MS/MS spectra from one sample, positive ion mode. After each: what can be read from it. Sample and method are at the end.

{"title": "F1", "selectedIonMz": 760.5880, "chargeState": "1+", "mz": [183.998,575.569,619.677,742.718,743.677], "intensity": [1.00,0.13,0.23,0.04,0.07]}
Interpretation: Ion formula C42H83NO8P+; adduct and structure open. This scan alone may not settle the call. Much of the strong signal is not assigned to this ion. Elutes at 41.5 min.

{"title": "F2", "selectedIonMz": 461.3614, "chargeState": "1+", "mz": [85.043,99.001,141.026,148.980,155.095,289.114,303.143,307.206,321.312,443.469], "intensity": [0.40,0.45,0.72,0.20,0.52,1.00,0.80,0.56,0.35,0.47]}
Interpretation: Ion formula C29H49O4+; adduct and structure open. This scan alone may not settle the call. Much of the strong signal is not assigned to this ion. Elutes at 55.0 min.

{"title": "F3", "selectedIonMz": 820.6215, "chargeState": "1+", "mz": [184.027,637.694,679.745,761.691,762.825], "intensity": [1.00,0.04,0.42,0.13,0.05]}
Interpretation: Ion formula probably C48H87NO7P+. Elutes at 57.3 min.

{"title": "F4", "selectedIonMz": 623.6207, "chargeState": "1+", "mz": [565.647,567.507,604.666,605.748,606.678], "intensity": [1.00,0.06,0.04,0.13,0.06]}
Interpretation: Reads as inorganic or metal-containing ion. Elutes at 60.4 min.

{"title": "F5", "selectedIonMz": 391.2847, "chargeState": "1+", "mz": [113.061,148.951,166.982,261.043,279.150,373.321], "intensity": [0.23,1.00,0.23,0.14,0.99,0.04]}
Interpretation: Ion formula probably C24H39O4+. This scan alone may not settle the call. Much of the strong signal is not assigned to this ion. Elutes at 60.6 min.

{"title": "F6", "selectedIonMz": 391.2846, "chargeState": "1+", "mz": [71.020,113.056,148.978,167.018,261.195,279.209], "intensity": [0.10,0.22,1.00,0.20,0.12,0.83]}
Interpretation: Ion formula probably C24H39O4+. Much of the strong signal is not assigned to this ion. Elutes at 62.0 min.

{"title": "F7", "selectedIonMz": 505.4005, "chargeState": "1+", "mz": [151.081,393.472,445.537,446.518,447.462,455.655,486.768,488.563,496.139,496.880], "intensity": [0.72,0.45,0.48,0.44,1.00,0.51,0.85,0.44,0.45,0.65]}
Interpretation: Ion formula probably C30H53N2O4+. This scan alone may not settle the call. Much of the strong signal is not assigned to this ion. Elutes at 62.1 min.

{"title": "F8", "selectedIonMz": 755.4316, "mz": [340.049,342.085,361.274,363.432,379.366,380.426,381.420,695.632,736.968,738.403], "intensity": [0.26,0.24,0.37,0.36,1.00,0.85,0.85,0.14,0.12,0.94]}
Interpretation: Candidate ion formulas, none certain: C36H64N2NaO13+ (67% of fragment height). Elutes at 64.2 min.

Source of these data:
Organism or sample type: Homo sapiens
MS platform: LTQ Orbitrap Velos
Time: 24 h
Method: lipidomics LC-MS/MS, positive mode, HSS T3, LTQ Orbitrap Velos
Material: primary lung fibroblasts
Treatment: mock infection (no virus)
Study: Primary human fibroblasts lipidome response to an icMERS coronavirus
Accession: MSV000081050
